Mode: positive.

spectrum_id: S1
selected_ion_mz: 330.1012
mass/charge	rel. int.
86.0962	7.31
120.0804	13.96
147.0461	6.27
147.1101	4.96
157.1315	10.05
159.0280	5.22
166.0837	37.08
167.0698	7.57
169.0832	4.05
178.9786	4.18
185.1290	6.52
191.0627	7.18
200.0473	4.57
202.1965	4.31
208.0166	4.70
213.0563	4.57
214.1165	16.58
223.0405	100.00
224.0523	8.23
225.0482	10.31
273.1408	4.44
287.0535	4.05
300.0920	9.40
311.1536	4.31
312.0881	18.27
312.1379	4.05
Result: Small ions: 167.0698 C9H11O3+, 120.0804 C8H10N+, 86.0962 C5H12N+. RT = 42 s

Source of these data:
Sample origin: Homo sapiens
Acquired on: maXis
Study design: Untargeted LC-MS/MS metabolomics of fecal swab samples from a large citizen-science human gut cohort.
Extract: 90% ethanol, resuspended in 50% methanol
Clinical group: healthy
Material: feces
Data set: AmericanGut3K dataset
